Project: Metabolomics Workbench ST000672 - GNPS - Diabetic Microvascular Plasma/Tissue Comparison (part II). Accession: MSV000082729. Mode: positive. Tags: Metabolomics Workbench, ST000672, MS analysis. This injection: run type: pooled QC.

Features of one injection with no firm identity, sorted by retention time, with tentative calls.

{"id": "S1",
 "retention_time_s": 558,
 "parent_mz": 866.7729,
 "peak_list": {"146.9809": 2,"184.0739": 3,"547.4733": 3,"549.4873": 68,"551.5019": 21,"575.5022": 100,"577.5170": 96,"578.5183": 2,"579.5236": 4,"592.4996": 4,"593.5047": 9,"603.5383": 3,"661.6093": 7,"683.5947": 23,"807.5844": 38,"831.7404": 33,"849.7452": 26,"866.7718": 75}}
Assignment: The ion is C53H104NO7+.
Peak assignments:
549.4873 C35H65O4+
551.5019 C35H67O4+
577.5170 C37H69O4+
661.6093 C43H81O4+
831.7404 C53H99O6+
866.7718 C53H104NO7+ (precursor)

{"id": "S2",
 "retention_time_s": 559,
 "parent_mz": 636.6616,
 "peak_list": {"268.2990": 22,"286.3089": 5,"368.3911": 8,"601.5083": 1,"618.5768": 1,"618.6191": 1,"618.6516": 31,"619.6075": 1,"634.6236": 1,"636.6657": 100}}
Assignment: [M+H]+ of C42H85NO2; a weak lead is N-[(2S,3R)-3-hydroxyoctadecan-2-yl]tetracosanamide, CCCCCCCCCCCCCCCCCCCCCCCC(=O)NC(C)C(O)CCCCCCCCCCCCCCC or something close to it.
Peak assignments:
268.2990 C18H38N+
286.3089 C18H40NO+
368.3911 C24H50NO+
618.6516 C42H84NO+
636.6657 C42H86NO2+ (precursor)
Possible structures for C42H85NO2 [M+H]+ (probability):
N-[(2S,3R)-3-hydroxyoctadecan-2-yl]tetracosanamide, CCCCCCCCCCCCCCCCCCCCCCCC(=O)NC(C)C(O)CCCCCCCCCCCCCCC, p=0.53
N-(1-hydroxyoctadecan-2-yl)tetracosanamide, CCCCCCCCCCCCCCCCCCCCCCCC(=O)NC(CO)CCCCCCCCCCCCCCCC, p=0.05
something else, p=0.42

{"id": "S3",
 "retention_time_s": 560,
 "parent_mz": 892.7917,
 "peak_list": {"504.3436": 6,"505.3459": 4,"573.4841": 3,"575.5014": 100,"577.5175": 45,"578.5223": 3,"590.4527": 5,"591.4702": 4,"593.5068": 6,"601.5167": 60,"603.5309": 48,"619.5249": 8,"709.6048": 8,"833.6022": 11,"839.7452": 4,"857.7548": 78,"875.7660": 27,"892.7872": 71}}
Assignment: Neutral losses: NH3 to 875.7660, H2O + NH3 to 857.7548. No formula scored well. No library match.

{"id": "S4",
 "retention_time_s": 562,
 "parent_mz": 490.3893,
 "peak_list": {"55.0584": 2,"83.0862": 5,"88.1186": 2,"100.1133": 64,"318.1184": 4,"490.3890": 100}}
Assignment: C30H52NO4+; most likely C30H51NO4 as [M+H]+. No structure assigned.
Peak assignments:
83.0862 C6H11+
100.1133 C6H14N+
490.3890 C30H52NO4+ (precursor)

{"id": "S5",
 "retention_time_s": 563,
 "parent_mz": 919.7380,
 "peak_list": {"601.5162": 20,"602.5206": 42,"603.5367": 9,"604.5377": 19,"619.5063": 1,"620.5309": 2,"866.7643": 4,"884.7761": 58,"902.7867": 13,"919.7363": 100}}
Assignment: The ion is C57H100NaO7+. This ion alone may not settle the call.

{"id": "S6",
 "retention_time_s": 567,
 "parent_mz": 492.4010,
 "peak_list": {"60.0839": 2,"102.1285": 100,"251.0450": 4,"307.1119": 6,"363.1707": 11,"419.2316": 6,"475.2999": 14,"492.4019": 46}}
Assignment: Small ions: 102.1285 C6H16N+. Tentative formulas, best first: C30H54NO4+ 0.09. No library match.

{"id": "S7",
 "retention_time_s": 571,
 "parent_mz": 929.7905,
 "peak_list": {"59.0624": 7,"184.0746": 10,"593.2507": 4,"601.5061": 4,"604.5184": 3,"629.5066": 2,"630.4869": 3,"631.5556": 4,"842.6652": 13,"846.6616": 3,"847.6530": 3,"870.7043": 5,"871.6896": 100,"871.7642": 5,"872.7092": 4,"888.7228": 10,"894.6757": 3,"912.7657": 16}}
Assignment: Tentative composition C57H105N2O7+. This ion alone may not settle the call.

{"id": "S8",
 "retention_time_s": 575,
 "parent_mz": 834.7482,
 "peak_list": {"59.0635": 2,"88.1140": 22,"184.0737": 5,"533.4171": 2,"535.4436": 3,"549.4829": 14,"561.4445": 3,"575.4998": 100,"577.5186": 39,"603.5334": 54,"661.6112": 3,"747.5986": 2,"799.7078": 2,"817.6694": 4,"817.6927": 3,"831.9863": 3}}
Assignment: The ion is C52H100NO6+. A better scan would help confirm this.

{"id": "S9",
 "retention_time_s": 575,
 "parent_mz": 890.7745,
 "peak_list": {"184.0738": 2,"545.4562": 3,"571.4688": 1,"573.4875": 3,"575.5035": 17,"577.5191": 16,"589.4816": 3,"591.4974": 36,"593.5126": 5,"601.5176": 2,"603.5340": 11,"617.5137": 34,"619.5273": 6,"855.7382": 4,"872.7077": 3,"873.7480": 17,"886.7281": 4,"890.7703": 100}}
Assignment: Neutral losses: NH3 to 873.7480, H2O + NH3 to 855.7382. No formula scored well. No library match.

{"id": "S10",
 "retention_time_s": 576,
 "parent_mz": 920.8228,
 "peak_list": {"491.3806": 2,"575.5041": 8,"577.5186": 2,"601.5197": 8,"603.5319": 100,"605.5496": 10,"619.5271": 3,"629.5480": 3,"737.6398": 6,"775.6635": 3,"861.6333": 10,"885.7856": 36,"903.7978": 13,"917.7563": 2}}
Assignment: Tentative composition C57H110NO7+.
Peak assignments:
575.5041 C37H67O4+
603.5319 C39H71O4+
605.5496 C39H73O4+
885.7856 C57H105O6+
903.7978 C57H107O7+

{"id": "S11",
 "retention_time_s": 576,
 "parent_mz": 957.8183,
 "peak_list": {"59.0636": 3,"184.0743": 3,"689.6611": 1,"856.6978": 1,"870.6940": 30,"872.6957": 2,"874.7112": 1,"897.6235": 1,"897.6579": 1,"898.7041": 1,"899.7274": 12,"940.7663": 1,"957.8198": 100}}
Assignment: Tentative composition C59H109N2O7+. This ion alone may not settle the call.

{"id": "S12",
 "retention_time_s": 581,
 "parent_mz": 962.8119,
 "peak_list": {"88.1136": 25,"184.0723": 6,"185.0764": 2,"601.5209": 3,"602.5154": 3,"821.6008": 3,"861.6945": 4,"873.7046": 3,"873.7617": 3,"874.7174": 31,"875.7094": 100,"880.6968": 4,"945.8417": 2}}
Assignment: Tentative composition C62H108NO6+.
Peak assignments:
875.7094 C57H95O6+

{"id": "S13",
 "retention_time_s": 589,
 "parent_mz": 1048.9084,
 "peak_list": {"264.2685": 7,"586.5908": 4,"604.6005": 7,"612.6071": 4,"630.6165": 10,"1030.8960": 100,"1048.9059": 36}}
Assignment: Tentative composition C64H122NO9+. Likely class: Sphingolipids.
Peak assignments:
264.2685 C18H34N+
604.6005 C40H78NO2+
612.6071 C42H78NO+
630.6165 C42H80NO2+
1030.8960 C64H120NO8+
1048.9059 C64H122NO9+ (precursor)

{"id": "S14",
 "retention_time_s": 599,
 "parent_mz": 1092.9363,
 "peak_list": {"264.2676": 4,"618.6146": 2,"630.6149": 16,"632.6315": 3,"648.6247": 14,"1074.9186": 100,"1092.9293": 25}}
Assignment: Tentative composition C66H126NO10+. This ion alone may not settle the call.

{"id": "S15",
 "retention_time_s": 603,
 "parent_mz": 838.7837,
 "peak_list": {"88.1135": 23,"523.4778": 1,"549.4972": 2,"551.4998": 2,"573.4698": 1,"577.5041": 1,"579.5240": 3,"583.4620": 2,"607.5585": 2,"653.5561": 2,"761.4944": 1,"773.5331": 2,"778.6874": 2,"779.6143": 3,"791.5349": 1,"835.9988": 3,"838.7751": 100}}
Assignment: Tentative composition C52H104NO6+. A better scan would help confirm this.

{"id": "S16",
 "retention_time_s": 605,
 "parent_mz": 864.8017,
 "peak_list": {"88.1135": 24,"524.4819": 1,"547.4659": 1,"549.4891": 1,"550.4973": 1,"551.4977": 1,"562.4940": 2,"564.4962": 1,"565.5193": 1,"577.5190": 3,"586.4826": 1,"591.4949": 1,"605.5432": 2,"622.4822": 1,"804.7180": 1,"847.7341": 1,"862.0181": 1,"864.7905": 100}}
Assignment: Tentative composition C54H106NO6+. A better scan would help confirm this.

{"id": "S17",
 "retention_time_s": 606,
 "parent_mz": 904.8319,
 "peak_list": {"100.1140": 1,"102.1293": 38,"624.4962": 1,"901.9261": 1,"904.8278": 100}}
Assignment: Tentative composition C57H110NO6+. A better scan would help confirm this.

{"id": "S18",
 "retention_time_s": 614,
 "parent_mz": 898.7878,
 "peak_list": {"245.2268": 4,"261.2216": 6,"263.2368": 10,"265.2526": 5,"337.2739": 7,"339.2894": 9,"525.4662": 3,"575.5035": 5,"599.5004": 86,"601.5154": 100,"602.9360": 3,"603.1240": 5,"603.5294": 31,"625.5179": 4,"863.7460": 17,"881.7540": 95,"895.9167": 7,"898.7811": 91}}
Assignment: The ion is C57H104NO6+.

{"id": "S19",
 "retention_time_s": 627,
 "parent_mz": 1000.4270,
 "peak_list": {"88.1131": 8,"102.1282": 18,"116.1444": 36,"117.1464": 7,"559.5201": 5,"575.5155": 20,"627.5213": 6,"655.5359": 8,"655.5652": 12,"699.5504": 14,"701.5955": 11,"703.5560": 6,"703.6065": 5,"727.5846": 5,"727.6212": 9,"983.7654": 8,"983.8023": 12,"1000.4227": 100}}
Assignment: Small ions: 116.1444 C7H18N+, 102.1282 C6H16N+, 88.1131 C5H14N+. No formula scored well. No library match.

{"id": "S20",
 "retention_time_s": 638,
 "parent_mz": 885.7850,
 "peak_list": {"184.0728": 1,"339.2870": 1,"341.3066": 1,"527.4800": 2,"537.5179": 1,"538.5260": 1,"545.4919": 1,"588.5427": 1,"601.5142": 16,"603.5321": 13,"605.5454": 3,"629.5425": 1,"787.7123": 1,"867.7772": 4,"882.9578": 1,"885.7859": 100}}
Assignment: Tentative composition C57H105O6+. Likely class: Glycerolipids. A better scan would help confirm this.
Peak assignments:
341.3066 C21H41O3+
527.4800 C36H63O2+
545.4919 C36H65O3+
603.5321 C39H71O4+
867.7772 C57H103O5+
885.7859 C57H105O6+ (precursor)

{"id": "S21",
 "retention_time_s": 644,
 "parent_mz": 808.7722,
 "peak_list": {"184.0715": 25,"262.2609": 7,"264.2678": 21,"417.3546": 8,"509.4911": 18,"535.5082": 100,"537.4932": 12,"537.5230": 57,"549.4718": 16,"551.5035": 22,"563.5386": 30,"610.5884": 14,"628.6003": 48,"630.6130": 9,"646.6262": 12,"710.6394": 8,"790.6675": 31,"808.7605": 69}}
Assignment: Tentative composition C51H102NO5+.
Peak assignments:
264.2678 C18H34N+
509.4911 C33H65O3+
535.5082 C35H67O3+
537.5230 C35H69O3+
551.5035 C35H67O4+
563.5386 C37H71O3+

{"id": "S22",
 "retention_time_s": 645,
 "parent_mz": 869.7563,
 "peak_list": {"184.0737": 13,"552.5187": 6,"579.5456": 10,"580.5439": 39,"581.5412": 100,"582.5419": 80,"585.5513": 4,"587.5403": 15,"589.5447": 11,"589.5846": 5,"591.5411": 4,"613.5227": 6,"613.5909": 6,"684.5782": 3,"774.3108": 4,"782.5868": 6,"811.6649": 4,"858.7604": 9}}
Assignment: Tentative composition C54H102NaO6+. This ion alone may not settle the call.

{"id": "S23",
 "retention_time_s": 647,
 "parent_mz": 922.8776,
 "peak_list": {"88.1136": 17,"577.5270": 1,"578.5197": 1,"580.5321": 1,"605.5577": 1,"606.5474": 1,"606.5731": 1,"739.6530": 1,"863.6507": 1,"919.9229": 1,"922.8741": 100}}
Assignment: Tentative composition C58H116NO6+. A better scan would help confirm this.

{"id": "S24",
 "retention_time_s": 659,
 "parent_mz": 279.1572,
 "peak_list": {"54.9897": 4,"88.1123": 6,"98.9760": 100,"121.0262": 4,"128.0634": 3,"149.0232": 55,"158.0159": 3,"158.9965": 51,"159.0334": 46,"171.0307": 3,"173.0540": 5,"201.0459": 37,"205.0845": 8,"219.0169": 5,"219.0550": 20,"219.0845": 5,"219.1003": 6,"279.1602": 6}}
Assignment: Reads as calcium adduct ion (CaC10H27N2O4+).

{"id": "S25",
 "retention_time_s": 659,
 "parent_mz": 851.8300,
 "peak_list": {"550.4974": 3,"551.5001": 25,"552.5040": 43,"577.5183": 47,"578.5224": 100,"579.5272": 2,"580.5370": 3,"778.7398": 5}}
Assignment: Tentative composition C54H108NO5+. The selected precursor is its M+1 isotope peak.
